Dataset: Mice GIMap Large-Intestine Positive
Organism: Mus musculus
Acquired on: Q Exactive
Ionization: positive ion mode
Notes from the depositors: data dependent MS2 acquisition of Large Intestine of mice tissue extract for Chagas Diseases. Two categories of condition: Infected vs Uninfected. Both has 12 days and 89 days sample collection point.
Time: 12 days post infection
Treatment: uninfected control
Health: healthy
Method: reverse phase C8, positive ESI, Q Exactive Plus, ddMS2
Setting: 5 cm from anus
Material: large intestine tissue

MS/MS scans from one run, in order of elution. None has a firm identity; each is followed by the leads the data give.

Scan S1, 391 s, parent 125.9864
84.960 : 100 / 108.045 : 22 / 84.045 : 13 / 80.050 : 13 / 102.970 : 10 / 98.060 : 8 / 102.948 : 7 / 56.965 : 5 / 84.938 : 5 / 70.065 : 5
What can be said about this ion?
Reads as calcium adduct ion (CaC3H4NO2+).

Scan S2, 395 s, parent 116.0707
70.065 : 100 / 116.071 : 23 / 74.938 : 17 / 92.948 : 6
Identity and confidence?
[M+H]+ of C5H9NO2; best candidate, uncertain: Proline, O=C(O)C1CCCN1. Class: Carboxylic acids and derivatives.
Peak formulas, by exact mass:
- 70.065 C4H8N+ (CH2O2 lost)
- 116.071 precursor
Structure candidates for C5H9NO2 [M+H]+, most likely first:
- Proline, O=C(O)C1CCCN1: 64%
- 2-(prop-1-enylamino)acetic acid, CC=CNCC(=O)O: 3%
- other: 33%

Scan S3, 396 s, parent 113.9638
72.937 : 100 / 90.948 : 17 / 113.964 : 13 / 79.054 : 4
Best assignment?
Reads as iron adduct ion (FeC2H4NO+).

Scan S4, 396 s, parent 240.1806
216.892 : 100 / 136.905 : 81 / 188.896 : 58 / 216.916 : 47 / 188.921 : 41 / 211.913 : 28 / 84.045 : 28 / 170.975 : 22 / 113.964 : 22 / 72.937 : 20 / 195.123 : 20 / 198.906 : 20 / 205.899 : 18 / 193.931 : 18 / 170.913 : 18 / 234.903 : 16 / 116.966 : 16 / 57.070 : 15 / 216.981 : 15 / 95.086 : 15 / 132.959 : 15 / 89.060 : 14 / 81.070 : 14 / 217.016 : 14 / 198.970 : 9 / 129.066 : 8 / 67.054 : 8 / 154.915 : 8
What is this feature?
Tentative composition C10H26NO5+. Much of the strong signal is not assigned to this ion.

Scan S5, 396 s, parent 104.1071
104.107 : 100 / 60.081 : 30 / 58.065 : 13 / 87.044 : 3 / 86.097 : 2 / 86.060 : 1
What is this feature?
Tentatively Choline, C[N+](C)(C)CCO or a related isomer (C5H14NO, [M]+). Class: Organonitrogen compounds.
Peak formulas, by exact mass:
- 58.065 C3H8N+ (C2H6O lost)
- 60.081 C3H10N+ (C2H4O lost)
- 86.097 C5H12N+ (H2O lost)
- 104.107 precursor
Structure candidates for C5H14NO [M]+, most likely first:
- Choline, C[N+](C)(C)CCO: 46%
- other: 54%

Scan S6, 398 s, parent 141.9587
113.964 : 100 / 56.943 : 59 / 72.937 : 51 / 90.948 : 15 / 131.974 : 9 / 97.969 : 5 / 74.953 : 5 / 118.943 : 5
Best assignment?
Reads as inorganic or metal-containing ion.

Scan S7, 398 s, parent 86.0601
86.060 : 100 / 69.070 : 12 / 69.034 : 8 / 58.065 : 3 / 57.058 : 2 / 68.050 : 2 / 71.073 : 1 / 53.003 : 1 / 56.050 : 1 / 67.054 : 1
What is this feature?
C4H8NO+; most likely C4H7NO as [M+H]+. No structure assigned.

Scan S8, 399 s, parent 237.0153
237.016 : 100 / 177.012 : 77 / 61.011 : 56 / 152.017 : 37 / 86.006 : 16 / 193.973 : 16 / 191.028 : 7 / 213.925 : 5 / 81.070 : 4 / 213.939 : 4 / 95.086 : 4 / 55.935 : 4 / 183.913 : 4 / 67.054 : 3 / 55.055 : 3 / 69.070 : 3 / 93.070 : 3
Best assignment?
[M+H]+ of C10H8N2OS2; best candidate, uncertain: 2-(4,5-dihydro-1,3-thiazol-2-yl)-1,3-benzothiazol-6-ol, Oc1ccc2nc(C3=NCCS3)sc2c1. Class: Benzothiazoles.
Peak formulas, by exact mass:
- 61.011 C2H5S+ (C8H4N2OS lost)
- 86.006 C3H4NS+ (C7H5NOS lost)
- 152.017 C7H6NOS+ (C3H3NS lost)
- 177.012 C8H5N2OS+ (C2H4S lost)
- 191.028 C9H7N2OS+ (CH2S lost)
- 237.016 precursor
Structure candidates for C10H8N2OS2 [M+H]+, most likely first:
- 2-(4,5-dihydro-1,3-thiazol-2-yl)-1,3-benzothiazol-6-ol, Oc1ccc2nc(C3=NCCS3)sc2c1: 52%
- 2-(4,5-dihydro-1,3-thiazol-2-yl)-1,2-benzothiazol-3-one, O=c1c2ccccc2sn1C1=NCCS1: 4%
- 2-(4,5-dihydro-1,3-thiazol-2-yl)-1,3-benzothiazol-4-ol, Oc1cccc2sc(C3=NCCS3)nc12: 4%
- other: 40%

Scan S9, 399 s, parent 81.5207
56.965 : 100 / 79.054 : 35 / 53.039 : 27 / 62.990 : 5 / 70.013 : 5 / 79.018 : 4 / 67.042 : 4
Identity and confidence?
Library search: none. No formula scored well.

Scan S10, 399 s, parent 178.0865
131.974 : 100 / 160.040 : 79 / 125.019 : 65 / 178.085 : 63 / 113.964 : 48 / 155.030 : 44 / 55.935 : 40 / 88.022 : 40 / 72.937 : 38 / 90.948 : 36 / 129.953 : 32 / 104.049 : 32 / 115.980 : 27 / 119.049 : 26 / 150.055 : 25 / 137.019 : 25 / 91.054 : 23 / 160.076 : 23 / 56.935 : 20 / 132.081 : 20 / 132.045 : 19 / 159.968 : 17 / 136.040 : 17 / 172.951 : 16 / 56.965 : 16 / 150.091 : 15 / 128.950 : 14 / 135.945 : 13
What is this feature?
Tentative composition C10H12NO2+. The call may need more than this one scan. Much of the strong signal is not assigned to this ion.

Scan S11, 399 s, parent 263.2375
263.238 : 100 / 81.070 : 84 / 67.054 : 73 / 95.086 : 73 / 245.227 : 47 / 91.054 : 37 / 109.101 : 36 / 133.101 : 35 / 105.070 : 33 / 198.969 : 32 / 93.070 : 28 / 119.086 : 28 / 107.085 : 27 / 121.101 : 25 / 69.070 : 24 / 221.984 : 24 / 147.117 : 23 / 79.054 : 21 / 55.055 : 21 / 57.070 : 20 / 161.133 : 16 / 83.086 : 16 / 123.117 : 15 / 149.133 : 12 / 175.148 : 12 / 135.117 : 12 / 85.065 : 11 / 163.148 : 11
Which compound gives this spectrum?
Ion formula C18H31O+; adduct and structure open. Class: Fatty Acyls.
Peak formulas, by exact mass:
- 55.055 C4H7+
- 57.070 C4H9+
- 67.054 C5H7+ (C13H24O lost)
- 69.070 C5H9+ (C13H22O lost)
- 79.054 C6H7+ (C12H24O lost)
- 81.070 C6H9+ (C12H22O lost)
- 83.086 C6H11+ (C12H20O lost)
- 85.065 C5H9O+ (C13H22 lost)
- 91.054 C7H7+ (C11H24O lost)
- 93.070 C7H9+ (C11H22O lost)
- 95.086 C7H11+ (C11H20O lost)
- 105.070 C8H9+ (C10H22O lost)
- 107.085 C8H11+ (C10H20O lost)
- 109.101 C8H13+ (C10H18O lost)
- 119.086 C9H11+ (C9H20O lost)
- 121.101 C9H13+ (C9H18O lost)
- 123.117 C9H15+ (C9H16O lost)
- 133.101 C10H13+ (C8H18O lost)
- 135.117 C10H15+ (C8H16O lost)
- 147.117 C11H15+ (C7H16O lost)
- 149.133 C11H17+ (C7H14O lost)
- 161.133 C12H17+ (C6H14O lost)
- 163.148 C12H19+ (C6H12O lost)
- 175.148 C13H19+ (C5H12O lost)
- 245.227 C18H29+ (H2O lost)
- 263.238 precursor

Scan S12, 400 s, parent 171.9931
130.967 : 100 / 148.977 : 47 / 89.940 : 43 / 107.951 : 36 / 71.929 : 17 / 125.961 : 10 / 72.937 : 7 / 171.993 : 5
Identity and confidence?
Reads as inorganic or metal-containing ion.

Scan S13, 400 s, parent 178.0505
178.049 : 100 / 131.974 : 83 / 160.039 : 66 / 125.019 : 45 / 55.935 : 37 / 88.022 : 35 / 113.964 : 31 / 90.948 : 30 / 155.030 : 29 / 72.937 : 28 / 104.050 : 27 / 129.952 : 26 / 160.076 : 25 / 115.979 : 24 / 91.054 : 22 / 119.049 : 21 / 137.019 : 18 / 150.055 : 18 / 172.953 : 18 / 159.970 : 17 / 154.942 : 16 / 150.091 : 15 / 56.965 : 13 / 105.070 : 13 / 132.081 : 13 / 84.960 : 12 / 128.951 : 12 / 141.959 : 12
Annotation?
Tentative composition C9H8NO3+. Much of the strong signal is not assigned to this ion.

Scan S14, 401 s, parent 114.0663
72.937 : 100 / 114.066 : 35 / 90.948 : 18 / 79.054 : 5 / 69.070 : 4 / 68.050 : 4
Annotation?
Tentative composition C4H8N3O+. Much of the strong signal is not assigned to this ion.

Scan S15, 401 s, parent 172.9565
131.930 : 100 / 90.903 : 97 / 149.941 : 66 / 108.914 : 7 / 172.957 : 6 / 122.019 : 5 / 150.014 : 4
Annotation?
Reads as inorganic or metal-containing ion.

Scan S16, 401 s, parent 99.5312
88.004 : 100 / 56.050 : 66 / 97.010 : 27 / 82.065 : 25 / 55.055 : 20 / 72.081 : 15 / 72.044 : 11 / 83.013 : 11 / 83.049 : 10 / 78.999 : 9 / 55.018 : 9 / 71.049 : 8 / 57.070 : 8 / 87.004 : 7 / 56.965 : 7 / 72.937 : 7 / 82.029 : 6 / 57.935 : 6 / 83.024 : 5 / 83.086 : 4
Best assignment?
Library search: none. No formula scored well.

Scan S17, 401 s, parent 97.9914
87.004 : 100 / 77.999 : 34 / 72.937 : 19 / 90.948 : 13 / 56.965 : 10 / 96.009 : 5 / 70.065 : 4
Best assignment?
Reads as magnesium adduct ion (MgC2H4NS+).

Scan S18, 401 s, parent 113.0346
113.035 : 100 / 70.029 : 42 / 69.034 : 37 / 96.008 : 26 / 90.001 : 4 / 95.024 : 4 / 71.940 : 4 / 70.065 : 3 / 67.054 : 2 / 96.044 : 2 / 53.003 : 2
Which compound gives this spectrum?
Tentatively Uracil, O=c1cc[nH]c(=O)[nH]1 or a related isomer (C4H4N2O2, [M+H]+). Class: Diazines.
Peak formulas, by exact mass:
- 53.003 C3HO+ (CH4N2O lost)
- 70.029 C3H4NO+ (HNCO lost)
- 95.024 C4H3N2O+ (H2O lost)
- 96.008 C4H2NO2+ (NH3 lost)
- 113.035 precursor
Structure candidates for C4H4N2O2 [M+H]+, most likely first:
- Uracil, O=c1cc[nH]c(=O)[nH]1: 40%
- other: 60%

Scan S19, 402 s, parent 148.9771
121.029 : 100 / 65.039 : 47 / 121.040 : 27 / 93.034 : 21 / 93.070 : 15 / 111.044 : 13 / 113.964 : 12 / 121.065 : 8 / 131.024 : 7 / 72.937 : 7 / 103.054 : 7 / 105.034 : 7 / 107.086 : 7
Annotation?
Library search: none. No formula scored well.
